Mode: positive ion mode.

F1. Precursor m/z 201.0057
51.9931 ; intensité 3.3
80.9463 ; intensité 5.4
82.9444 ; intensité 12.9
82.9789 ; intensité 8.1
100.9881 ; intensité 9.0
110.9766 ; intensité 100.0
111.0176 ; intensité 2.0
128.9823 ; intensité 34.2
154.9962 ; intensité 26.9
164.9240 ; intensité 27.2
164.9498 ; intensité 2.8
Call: Likely inorganic or metal-containing ion. (p = 0.80). Retention 1.9 min.

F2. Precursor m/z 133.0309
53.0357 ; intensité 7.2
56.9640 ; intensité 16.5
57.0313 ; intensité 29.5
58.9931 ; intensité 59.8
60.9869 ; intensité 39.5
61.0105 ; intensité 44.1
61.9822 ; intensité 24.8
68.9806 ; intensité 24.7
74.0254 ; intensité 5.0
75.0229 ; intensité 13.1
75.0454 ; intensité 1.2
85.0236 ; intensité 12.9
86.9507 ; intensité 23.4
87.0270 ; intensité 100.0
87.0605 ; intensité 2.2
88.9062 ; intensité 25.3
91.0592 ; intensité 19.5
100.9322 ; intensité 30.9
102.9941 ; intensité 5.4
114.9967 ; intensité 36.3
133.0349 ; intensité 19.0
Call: Likely formula C5H8O2S ([M+H]+, ion C5H9O2S+). Some main peaks are unassigned, so the spectrum may be mixed. Retention 2.0 min.

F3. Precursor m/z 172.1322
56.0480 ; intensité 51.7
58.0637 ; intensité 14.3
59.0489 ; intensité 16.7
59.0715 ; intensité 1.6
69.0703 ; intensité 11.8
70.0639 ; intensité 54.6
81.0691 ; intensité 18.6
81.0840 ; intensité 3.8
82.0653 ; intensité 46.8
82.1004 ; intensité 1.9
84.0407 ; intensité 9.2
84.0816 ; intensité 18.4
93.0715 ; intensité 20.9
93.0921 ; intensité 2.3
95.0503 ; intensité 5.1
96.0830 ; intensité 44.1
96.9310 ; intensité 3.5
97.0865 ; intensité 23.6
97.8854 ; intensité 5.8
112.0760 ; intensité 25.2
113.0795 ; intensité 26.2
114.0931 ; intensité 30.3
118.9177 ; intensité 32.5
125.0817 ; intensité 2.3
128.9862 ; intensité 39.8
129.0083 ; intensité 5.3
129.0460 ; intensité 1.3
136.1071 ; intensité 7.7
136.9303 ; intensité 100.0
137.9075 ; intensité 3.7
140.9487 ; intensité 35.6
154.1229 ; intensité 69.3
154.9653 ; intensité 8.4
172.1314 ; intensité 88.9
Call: Likely formula C9H17NO2 ([M+H]+, ion C9H18NO2+). Retention 2.1 min.

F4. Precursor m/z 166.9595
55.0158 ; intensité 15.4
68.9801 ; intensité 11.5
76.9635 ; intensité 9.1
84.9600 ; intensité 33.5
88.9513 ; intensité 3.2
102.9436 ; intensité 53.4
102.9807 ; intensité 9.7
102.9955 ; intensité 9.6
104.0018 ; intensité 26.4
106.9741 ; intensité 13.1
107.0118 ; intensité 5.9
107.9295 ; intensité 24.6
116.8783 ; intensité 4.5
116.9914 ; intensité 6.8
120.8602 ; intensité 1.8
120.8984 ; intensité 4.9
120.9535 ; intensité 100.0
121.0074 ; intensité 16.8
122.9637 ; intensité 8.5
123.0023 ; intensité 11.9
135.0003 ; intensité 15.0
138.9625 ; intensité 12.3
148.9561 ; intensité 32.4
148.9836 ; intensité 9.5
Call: Likely inorganic or metal-containing ion. A better scan would help confirm this. (p = 0.58). Retention 2.2 min.

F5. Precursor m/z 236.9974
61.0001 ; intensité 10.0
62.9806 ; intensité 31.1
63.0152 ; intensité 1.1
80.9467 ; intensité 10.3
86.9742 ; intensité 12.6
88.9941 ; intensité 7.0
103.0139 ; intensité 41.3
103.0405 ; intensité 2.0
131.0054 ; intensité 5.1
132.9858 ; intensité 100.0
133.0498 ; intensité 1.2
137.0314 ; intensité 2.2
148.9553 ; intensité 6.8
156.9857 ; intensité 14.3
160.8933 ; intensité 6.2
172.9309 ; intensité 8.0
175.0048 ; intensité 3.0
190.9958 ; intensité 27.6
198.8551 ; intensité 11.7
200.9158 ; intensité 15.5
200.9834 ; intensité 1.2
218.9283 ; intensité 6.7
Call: Likely inorganic or metal-containing ion. (p = 0.80). Retention 2.3 min.

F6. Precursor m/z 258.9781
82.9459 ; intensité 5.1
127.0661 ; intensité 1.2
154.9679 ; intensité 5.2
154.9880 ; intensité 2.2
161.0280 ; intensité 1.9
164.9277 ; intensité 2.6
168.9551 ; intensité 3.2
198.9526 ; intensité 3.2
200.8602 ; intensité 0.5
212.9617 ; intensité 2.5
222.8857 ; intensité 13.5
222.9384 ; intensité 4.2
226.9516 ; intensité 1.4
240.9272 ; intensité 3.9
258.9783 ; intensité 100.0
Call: Likely inorganic or metal-containing ion. A better scan would help confirm this. (p = 0.77). Retention 2.3 min.

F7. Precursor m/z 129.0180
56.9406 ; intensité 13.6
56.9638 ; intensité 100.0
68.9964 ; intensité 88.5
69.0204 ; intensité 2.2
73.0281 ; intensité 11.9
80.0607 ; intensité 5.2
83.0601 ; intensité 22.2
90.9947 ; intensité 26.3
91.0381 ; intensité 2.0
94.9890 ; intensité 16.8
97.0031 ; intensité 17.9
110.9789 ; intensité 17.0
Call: Ion formula probably C5H5O4+. Some main peaks are unassigned, so the spectrum may be mixed. Retention 2.3 min.

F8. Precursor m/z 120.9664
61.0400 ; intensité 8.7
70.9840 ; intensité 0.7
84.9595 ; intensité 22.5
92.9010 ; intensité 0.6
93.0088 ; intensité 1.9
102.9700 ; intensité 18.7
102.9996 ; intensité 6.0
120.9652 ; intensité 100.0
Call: Likely inorganic or metal-containing ion. (p = 0.80). Retention 2.4 min.

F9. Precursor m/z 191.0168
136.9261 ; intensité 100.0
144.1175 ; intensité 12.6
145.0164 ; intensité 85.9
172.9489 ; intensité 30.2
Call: Ion formula probably C6H7O7+. A better scan would help confirm this. Some main peaks are unassigned, so the spectrum may be mixed. Retention 2.4 min.

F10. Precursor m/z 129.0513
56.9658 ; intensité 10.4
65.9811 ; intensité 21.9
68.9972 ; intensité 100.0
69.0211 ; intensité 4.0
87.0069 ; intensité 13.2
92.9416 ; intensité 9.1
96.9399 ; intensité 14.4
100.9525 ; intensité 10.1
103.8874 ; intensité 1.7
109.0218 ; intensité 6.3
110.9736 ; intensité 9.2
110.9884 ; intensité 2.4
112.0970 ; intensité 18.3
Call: Ion formula probably C4H10NaO3+. This ion alone may not settle the call. Retention 2.4 min.

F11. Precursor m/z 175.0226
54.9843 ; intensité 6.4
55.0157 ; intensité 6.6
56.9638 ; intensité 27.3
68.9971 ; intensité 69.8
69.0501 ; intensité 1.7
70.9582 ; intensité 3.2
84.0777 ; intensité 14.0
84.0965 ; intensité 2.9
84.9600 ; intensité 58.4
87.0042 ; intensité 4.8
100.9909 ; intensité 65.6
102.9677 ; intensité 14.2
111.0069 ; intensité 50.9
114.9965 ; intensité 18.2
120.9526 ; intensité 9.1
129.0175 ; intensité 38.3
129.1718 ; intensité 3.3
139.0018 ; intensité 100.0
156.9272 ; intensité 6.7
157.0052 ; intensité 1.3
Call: Likely formula C6H6O6 ([M+H]+, ion C6H7O6+). A better scan would help confirm this. (p = 0.82). Retention 2.4 min.
Fragment ions: 68.9971 = C3HO2+; 111.0069 = C5H3O3+ (CH2O2 + H2O lost); 129.0175 = C5H5O4+ (CH2O2 lost)

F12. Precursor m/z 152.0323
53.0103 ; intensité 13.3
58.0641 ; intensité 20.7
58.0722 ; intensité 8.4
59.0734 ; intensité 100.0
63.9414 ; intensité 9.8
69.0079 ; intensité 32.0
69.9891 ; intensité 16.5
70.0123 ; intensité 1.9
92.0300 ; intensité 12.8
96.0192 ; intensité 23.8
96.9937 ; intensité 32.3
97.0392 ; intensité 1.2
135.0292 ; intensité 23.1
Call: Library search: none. No confident formula. Retention 2.4 min.

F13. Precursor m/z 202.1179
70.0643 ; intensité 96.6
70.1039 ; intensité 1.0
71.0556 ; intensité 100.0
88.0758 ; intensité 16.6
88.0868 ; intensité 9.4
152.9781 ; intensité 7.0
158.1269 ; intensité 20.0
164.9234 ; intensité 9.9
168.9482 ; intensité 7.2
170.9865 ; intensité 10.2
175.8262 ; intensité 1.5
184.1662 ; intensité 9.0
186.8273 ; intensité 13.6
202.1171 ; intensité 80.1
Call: Likely formula C8H15N3O3 ([M+H]+, ion C8H16N3O3+). A better scan would help confirm this. (p = 0.86). Retention 2.6 min.
Chance of each structure for C8H15N3O3 [M+H]+: 2-Oxo-5-(3,3-dimethylguanidine-1-yl)pentanoic acid, CN(C)C(N)=NCCCC(=O)C(=O)O (36%); 5-(3,3'-dimethylguanidino)-2-oxopentanoate, CN=C(NC)NCCCC(=O)C(=O)O (9%); none of these (55%)
Fragment ions: 70.0643 = C4H8N+; 88.0758 = C4H10NO+; 88.0868 = C3H10N3+; 158.1269 = C7H16N3O+ (CO2 lost); 202.1171 = C8H16N3O3+ precursor

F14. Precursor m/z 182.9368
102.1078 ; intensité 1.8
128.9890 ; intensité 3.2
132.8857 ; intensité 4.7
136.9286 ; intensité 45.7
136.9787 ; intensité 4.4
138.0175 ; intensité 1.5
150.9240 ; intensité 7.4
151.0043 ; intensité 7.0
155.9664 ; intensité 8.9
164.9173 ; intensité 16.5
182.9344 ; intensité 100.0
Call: Likely inorganic or metal-containing ion. A better scan would help confirm this. (p = 0.78). Retention 2.7 min.

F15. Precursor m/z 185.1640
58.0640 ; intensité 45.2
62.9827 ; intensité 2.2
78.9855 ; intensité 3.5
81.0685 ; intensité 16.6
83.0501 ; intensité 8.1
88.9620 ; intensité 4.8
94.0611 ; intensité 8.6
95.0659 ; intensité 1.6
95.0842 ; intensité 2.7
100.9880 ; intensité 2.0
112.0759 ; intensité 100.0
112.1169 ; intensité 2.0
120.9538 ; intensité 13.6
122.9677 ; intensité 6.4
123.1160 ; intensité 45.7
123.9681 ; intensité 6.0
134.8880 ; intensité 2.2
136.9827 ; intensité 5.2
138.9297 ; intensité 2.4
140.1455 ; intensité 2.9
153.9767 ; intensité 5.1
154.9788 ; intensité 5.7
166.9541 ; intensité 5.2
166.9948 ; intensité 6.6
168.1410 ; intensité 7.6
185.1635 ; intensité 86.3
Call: Ion formula C10H21N2O+; adduct and structure open. A better scan would help confirm this. (p = 0.98). Retention 2.7 min.
Fragment ions: 58.0640 = C3H8N+; 81.0685 = C6H9+; 112.0759 = C6H10NO+ (C4H11N lost); 123.1160 = C9H15+ (CH6N2O lost); 185.1635 = C10H21N2O+ precursor

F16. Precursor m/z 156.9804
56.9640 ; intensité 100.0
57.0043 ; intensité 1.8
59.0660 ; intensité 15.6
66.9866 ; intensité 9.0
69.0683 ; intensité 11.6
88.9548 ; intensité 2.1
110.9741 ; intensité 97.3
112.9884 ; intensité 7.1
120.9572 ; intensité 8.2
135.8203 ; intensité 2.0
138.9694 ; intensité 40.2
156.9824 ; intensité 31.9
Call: Likely inorganic or metal-containing ion. (p = 0.80). Retention 2.7 min.

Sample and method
Source: Mus musculus
Acquired on: 6545 Q-TOF LC/MS
Preparation in this study: BALF extracted with chloroform-methanol-water (1:3:1); Agilent 6545 Q-TOF, Poroshell 120 SB-C18 reversed-phase column, positive ESI mode, MS1 threshold 1E4, MS2 1E3.
Study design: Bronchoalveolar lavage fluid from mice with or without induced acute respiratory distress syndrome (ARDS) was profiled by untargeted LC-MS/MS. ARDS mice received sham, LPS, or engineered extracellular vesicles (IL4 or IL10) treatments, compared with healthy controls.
Sample: latitude and longitude as deposited: 40.00 N, 83.02 W; health: ARDS; extract: chloroform-methanol-water (1:3:1); treatment: ARDS, LPS; material: bronchoalveolar lavage fluid
Data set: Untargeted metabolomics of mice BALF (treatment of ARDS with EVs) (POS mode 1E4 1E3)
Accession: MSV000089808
